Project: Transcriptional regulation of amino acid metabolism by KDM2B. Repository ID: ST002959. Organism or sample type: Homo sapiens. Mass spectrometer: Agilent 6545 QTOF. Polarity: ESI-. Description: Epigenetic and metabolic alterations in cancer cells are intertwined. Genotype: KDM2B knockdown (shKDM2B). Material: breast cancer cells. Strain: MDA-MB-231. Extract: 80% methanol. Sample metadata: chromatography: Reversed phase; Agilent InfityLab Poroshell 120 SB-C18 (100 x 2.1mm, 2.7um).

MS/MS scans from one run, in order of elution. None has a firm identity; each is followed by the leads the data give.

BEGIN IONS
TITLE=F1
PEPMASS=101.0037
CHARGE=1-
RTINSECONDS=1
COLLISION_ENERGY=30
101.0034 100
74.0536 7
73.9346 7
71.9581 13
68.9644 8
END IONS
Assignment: Reads as inorganic or metal-containing ion.

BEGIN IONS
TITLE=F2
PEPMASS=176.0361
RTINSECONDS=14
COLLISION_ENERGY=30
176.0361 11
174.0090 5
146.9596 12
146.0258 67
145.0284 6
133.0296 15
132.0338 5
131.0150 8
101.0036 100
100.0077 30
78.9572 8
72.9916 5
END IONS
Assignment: Neutral losses: HNCO to 133.0296, C2H5NO2 to 101.0036.

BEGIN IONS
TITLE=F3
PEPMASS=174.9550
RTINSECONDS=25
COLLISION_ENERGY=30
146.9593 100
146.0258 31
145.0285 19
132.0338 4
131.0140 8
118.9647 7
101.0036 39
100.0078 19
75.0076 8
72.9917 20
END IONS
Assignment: Neutral losses: CO to 146.9593.

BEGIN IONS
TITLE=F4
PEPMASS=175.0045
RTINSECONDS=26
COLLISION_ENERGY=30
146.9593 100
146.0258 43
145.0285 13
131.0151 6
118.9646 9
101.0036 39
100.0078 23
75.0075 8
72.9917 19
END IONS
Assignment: Neutral losses: C2H2O3 to 101.0036.

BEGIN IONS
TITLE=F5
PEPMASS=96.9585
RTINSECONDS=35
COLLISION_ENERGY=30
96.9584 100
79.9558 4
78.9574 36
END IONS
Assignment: Reads as inorganic or metal-containing ion.

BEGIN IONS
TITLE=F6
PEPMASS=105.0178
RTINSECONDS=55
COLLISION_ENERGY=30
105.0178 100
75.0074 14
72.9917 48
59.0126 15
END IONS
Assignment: Neutral losses: CH2O to 75.0074, CH4O to 72.9917, CH2O2 to 59.0126. Best ion formula, uncertain: C3H5O4-.

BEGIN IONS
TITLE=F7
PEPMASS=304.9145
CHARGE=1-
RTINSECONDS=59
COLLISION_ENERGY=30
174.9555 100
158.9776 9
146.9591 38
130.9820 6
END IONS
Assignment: Reads as inorganic or metal-containing ion.

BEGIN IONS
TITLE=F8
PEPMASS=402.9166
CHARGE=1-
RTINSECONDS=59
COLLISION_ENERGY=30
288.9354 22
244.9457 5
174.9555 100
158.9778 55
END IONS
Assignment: Reads as inorganic or metal-containing ion.
